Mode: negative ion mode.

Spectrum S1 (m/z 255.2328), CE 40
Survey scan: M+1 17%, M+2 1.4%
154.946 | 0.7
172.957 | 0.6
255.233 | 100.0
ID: Ion C16H31O2-, likely [M-H]- of C16H32O2; structure open. RT = 201 s

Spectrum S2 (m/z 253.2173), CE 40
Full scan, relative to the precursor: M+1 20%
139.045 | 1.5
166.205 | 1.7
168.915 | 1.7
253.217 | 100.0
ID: Tentative composition C16H29O2-. RT = 201 s

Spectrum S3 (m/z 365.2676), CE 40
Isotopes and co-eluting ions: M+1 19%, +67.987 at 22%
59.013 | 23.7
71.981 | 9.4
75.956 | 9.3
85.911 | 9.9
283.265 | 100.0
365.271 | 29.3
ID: Candidate ion formulas, none certain: C20H36F3O2- (41% of fragment height). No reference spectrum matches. RT = 202 s

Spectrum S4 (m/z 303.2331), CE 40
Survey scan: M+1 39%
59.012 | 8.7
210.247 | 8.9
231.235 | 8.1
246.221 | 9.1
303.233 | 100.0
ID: Tentative composition C20H31O2-. RT = 203 s

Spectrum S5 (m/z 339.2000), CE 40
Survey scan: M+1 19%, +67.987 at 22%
108.957 | 6.6
109.911 | 6.1
114.969 | 6.6
142.011 | 8.0
183.011 | 39.9 [C8H7O3S- loss of C11H24]
301.798 | 11.3
339.200 | 100.0 [C19H31O3S- (precursor)]
ID: Tentative composition C19H31O3S-. RT = 203 s.
Possible structures for C19H32O3S [M-H]- (probability): 4-tridecan-3-ylbenzenesulfonic acid, CCCCCCCCCCC(CC)c1ccc(S(=O)(=O)O)cc1 10%; none of these 90%

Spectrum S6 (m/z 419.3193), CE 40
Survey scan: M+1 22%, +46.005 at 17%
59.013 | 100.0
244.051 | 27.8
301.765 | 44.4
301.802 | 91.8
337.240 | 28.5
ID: Tentative composition C23H45O6-. The selected precursor is its M+2 isotope peak. RT = 204 s

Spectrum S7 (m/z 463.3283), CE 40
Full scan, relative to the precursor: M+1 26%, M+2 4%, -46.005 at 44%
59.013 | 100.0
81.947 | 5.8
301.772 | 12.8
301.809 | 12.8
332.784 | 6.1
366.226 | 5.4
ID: Tentative composition C24H47O8-. This scan alone may not settle the call. RT = 204 s

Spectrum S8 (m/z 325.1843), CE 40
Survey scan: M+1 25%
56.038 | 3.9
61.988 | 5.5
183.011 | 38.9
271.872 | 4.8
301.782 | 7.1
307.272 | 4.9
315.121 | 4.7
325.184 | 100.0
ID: Ion formula C18H29O3S-; adduct and structure open. This scan alone may not settle the call. RT = 204 s

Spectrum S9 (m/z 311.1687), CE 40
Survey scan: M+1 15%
52.064 | 3.2
183.011 | 44.0 [C8H7O3S- loss of C9H20]
263.831 | 5.0
301.780 | 4.0
311.169 | 100.0 [C17H27O3S- (precursor)]
ID: Ion C17H27O3S-, likely [M-H]- of C17H28O3S; structure open. This scan alone may not settle the call. RT = 205 s.
Possible structures for C17H28O3S [M-H]- (probability): 4-undecan-3-ylbenzenesulfonic acid, CCCCCCCCC(CC)c1ccc(S(=O)(=O)O)cc1 12%; 4-undecan-6-ylbenzenesulfonic acid, CCCCCC(CCCCC)c1ccc(S(=O)(=O)O)cc1 10%; C11-LAS, CCCCCCC(CCCC)c1ccc(S(=O)(=O)O)cc1 6%; 4-undecan-2-ylbenzenesulfonic acid, CCCCCCCCCC(C)c1ccc(S(=O)(=O)O)cc1 6%; none of these 66%

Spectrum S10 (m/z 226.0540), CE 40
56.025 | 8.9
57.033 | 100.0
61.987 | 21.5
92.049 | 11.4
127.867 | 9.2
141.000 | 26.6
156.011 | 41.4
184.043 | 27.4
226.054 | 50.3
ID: Ion formula C10H12NO3S-; adduct and structure open. This scan alone may not settle the call. RT = 205 s

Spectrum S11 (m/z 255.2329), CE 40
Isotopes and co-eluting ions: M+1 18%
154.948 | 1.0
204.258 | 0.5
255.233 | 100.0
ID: Tentative composition C16H31O2-. This scan alone may not settle the call. RT = 205 s

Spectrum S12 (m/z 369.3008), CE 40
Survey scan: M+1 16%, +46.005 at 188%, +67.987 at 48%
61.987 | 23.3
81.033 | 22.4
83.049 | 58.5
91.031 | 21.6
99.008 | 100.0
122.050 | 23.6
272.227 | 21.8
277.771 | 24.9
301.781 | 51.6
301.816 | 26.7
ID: Ion formula C22H41O4-; adduct and structure open. This scan alone may not settle the call. Much of the strong signal is not assigned to this ion. RT = 205 s

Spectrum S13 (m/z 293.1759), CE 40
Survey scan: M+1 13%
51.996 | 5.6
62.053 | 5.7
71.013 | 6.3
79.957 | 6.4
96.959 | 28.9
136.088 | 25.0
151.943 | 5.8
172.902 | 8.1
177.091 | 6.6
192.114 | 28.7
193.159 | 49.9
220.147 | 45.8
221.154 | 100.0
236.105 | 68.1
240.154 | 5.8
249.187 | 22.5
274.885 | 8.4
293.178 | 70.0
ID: Neutral losses: CO2 to 249.187. Candidate ion formulas, none certain: C17H25O4- (46% of fragment height). Under C17H25O4-: fragment formulas: 221.154 C14H21O2-, 193.159 C13H21O-, 71.013 C3H3O2-. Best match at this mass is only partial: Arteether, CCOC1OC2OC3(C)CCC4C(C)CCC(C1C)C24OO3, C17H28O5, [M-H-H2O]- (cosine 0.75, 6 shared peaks). RT = 206 s

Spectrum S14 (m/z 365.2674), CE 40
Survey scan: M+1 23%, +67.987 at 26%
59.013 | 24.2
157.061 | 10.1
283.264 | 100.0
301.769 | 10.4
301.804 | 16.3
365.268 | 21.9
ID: No formula scored well. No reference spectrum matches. RT = 207 s

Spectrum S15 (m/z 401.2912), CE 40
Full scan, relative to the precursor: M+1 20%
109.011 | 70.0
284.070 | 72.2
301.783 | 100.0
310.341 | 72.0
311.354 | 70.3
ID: Tentative composition C22H41O6-. This scan alone may not settle the call. Much of the strong signal is not assigned to this ion. RT = 207 s

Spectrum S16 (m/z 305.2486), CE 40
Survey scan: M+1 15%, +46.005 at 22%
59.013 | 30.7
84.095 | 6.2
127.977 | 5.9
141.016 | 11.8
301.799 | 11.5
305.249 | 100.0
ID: Tentative composition C20H33O2-. RT = 207 s

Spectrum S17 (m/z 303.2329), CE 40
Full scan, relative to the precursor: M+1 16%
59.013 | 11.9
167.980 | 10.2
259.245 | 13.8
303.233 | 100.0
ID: Tentative composition C20H31O2-. RT = 207 s

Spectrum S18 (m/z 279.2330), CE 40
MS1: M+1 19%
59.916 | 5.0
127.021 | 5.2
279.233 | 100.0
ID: Tentative composition C18H31O2-. This scan alone may not settle the call. RT = 207 s

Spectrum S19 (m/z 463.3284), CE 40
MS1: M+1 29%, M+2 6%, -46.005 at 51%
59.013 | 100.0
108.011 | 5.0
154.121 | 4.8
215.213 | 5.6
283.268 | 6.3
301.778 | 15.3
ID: Tentative composition C24H47O8-. RT = 208 s

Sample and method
Mass spectrometer: Thermo Q Exactive HF hybrid Orbitrap
Run type: blank
Study: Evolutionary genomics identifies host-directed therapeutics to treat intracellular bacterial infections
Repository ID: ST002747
